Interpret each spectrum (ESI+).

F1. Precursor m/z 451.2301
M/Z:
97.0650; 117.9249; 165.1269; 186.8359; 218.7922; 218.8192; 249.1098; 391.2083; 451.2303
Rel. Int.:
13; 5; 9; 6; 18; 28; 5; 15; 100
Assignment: Best ion formula, uncertain: C22H36NaO8+. A better scan would help confirm this. Retention 322 s.

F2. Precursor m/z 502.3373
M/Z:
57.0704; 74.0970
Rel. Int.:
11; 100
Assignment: Best ion formula, uncertain: C26H48NO8+. Retention 323 s.
Assigned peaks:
  57.0704 C4H9+
  74.0970 C4H12N+

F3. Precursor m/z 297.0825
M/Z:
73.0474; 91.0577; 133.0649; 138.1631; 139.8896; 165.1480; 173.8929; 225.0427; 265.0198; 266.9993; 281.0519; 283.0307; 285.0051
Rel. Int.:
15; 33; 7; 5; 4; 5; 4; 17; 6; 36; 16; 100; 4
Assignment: Likely iron adduct ion: FeC10H25O4S+. Retention 324 s.

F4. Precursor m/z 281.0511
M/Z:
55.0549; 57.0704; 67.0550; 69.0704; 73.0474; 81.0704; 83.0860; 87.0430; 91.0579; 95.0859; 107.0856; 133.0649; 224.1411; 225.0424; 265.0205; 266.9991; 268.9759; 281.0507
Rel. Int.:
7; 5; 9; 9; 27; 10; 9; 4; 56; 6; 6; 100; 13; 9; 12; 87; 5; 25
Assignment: Likely siloxane background ion. Retention 324 s.

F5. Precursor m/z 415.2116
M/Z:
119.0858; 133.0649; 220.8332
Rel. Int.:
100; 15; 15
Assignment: Best ion formula, uncertain: C24H31O6+. Retention 326 s.
Assigned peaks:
  119.0858 C9H11+
  133.0649 C9H9O+
Possible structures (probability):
  Dimethyldibenzylidene sorbitol, Cc1ccc(C2OC3COC(c4ccc(C)c(C)c4)OC3C(C(O)CO)O2)cc1C as [M+H]+ 0.13
  Schizandrin, COc1cc2c(c(OC)c1OC)-c1c(cc(OC)c(OC)c1OC)CC(C)(O)C(C)C2 as [M+H-H2O]+ 0.07
  CCc1ccc(C2OC3COC(c4ccc(CC)cc4)OC3C(C(O)CO)O2)cc1 as [M+H]+ 0.05
  none of these 0.75

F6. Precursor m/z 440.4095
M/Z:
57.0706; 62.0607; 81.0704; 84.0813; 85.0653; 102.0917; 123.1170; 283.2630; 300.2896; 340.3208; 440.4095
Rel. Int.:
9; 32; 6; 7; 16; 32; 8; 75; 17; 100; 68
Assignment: Ion C27H54NO3+, likely [M+H]+ of C27H53NO3; structure open. Retention 328 s.
Assigned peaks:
  57.0706 C4H9+
  62.0607 C2H8NO+
  81.0704 C6H9+
  84.0813 C5H10N+
  85.0653 C5H9O+
  102.0917 C5H12NO+
  123.1170 C9H15+
  283.2630 C18H35O2+ (loss of C9H19NO)
  440.4095 precursor
Possible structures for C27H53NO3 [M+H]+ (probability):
  CCCCCCCCCCCCCCCC(=O)OCCN1C(C)(C)CC(O)CC1(C)C (in silico) 0.20
  none of these 0.80

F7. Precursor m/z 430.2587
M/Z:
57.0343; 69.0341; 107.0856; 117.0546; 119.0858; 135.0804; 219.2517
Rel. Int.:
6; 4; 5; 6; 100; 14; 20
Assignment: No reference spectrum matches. Candidate ion formulas, none certain: C25H36NO5+ (score 0.84, explains 57%). If C25H36NO5+: fragments: 135.0804 C9H11O+, 119.0858 C9H11+, 117.0546 C5H9O3+, 107.0856 C8H11+, 69.0341 C4H5O+, 57.0343 C3H5O+. Retention 329 s.

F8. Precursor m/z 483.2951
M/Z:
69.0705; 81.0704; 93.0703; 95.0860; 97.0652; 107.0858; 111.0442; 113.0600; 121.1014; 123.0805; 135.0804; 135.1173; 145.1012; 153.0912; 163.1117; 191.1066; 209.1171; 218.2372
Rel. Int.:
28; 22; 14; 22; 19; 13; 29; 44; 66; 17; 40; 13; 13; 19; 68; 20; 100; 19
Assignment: Ion C26H43O8+, likely [M+H]+ of C26H42O8; structure open. Retention 329 s.
Assigned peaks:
  69.0705 C5H9+
  81.0704 C6H9+
  93.0703 C7H9+
  95.0860 C7H11+
  97.0652 C6H9O+
  107.0858 C8H11+
  111.0442 C6H7O2+
  113.0600 C6H9O2+
  121.1014 C9H13+
  123.0805 C8H11O+
  135.0804 C9H11O+
  135.1173 C10H15+
  145.1012 C11H13+
  153.0912 C9H13O2+
  163.1117 C11H15O+
  191.1066 C12H15O2+
  209.1171 C12H17O3+

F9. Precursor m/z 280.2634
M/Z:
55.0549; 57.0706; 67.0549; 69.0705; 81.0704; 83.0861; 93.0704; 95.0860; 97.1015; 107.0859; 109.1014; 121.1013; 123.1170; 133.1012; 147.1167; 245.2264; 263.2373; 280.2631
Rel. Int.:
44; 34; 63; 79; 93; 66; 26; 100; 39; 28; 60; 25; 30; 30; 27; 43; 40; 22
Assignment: Tentatively the lipid FA 18:2 amide (C18H33NO, [M+H]+). Retention 331 s.
Assigned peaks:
  55.0549 C4H7+
  57.0706 C4H9+
  67.0549 C5H7+
  69.0705 C5H9+
  81.0704 C6H9+ (loss of C12H25NO)
  83.0861 C6H11+ (loss of C12H23NO)
  93.0704 C7H9+ (loss of C11H25NO)
  95.0860 C7H11+ (loss of C11H23NO)
  97.1015 C7H13+ (loss of C11H21NO)
  107.0859 C8H11+ (loss of C10H23NO)
  109.1014 C8H13+ (loss of C10H21NO)
  121.1013 C9H13+ (loss of C9H21NO)
  123.1170 C9H15+ (loss of C9H19NO)
  133.1012 C10H13+ (loss of C8H21NO)
  147.1167 C11H15+ (loss of C7H19NO)
  245.2264 C18H29+ (loss of H2O + NH3)
  263.2373 C18H31O+ (loss of NH3)
  280.2631 precursor

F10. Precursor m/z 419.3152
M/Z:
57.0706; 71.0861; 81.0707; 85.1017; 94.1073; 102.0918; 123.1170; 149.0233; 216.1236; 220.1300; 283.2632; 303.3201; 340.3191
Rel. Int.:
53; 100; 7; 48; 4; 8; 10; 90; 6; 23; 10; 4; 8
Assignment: Ion C26H43O4+, likely [M+H]+ of C26H42O4; structure open. Retention 331 s.
Assigned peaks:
  57.0706 C4H9+
  71.0861 C5H11+
  81.0707 C6H9+
  85.1017 C6H13+
  123.1170 C9H15+
  149.0233 C8H5O3+
  283.2632 C18H35O2+ (loss of C8H8O2)
Possible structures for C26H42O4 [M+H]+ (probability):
  Diisononyl phthalate, CC(C)CCCCCCOC(=O)c1ccccc1C(=O)OCCCCCCC(C)C 0.30
  Bis(3,5,5-trimethylhexyl) phthalate, CC(CCOC(=O)c1ccccc1C(=O)OCCC(C)CC(C)(C)C)CC(C)(C)C 0.05
  bis(2,4-dimethylheptyl) benzene-1,2-dicarboxylate, CCCC(C)CC(C)COC(=O)c1ccccc1C(=O)OCC(C)CC(C)CCC 0.03
  none of these 0.62

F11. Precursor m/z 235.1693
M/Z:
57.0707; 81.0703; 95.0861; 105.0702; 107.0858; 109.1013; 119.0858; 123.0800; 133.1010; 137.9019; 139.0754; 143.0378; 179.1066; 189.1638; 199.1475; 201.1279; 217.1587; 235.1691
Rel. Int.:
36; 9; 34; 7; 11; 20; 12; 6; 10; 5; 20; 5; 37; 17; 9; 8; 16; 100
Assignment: Ion C15H23O2+, likely [M+H]+ of C15H22O2; structure open. A better scan would help confirm this. Retention 332 s.
Assigned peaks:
  57.0707 C4H9+ (loss of C11H14O2)
  81.0703 C6H9+ (loss of C9H14O2)
  95.0861 C7H11+ (loss of C8H12O2)
  105.0702 C8H9+ (loss of C7H14O2)
  107.0858 C8H11+ (loss of C7H12O2)
  109.1013 C8H13+ (loss of C7H10O2)
  119.0858 C9H11+ (loss of C6H12O2)
  123.0800 C8H11O+ (loss of C7H12O)
  133.1010 C10H13+ (loss of C5H10O2)
  139.0754 C8H11O2+ (loss of C7H12)
  179.1066 C11H15O2+ (loss of C4H8)
  189.1638 C14H21+ (loss of CH2O2)
  201.1279 C14H17O+ (loss of CH6O)
  217.1587 C15H21O+ (loss of H2O)
  235.1691 precursor
Possible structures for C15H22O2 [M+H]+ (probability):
  Valerenic acid, CC(=CC1CCC(C)C2CCC(C)=C12)C(=O)O 0.43
  CC1(C)CCCC2(C)C3C(=O)COC3=CCC12 0.04
  Drimenin, CC1(C)CCCC2(C)C3C(=O)OCC3=CCC12 0.04
  CC1(C)CCCC2(C)C3CC(=O)OC3=CCC12 0.04
  Cinnamolide, CC1(C)CCCC2(C)C3COC(=O)C3=CCC12 0.03
  none of these 0.42

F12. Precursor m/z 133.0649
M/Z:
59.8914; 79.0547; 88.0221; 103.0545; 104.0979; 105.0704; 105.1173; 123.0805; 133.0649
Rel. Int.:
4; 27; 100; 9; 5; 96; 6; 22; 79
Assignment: The ion is C9H9O+. Retention 333 s.
Assigned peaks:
  79.0547 C6H7+ (loss of C3H2O)
  103.0545 C8H7+ (loss of CH2O)
  105.0704 C8H9+ (loss of CO)
  133.0649 precursor

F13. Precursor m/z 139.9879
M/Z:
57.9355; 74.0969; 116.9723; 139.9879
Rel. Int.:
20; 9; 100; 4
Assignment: Likely inorganic or metal-containing ion. Retention 334 s.

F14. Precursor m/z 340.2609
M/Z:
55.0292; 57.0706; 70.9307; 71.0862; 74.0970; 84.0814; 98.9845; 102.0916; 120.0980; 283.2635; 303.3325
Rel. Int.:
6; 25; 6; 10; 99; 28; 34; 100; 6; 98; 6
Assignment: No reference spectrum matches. Formula: undetermined. Low-mass fragments fit 102.0916 C5H12NO+, 84.0814 C5H10N+, 74.0970 C4H12N+, 71.0862 C5H11+, 55.0292 C2H3N2+. Possible markers: 84.0814 (lysine or pipecolate immonium). Retention 334 s.

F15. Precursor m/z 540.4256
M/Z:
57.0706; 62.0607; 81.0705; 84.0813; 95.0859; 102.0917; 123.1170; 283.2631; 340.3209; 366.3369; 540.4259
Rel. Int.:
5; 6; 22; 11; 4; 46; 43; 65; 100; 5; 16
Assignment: Ion C31H58NO6+, likely [M+H]+ of C31H57NO6; structure open. Likely class: Fatty Acyls. Retention 335 s.
Assigned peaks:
  57.0706 C4H9+
  62.0607 C2H8NO+
  81.0705 C6H9+
  84.0813 C5H10N+
  95.0859 C7H11+
  102.0917 C5H12NO+
  123.1170 C9H15+
  283.2631 C18H35O2+
  366.3369 C23H44NO2+ (loss of C8H14O4)
  540.4259 precursor
Possible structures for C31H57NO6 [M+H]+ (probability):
  CCCCCCCCCCCCCCCC(=O)OCCN1C(C)(C)CC(OC(=O)CCC(=O)O)CC1(C)C (in silico) 0.23
  none of these 0.77

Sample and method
The study covers: Botrytis cinerea, Bacillus subtilis
MS platform: Q Exactive HF
Method: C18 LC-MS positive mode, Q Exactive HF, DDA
Study: Botrytis-Bacillus - Interaction
Tags: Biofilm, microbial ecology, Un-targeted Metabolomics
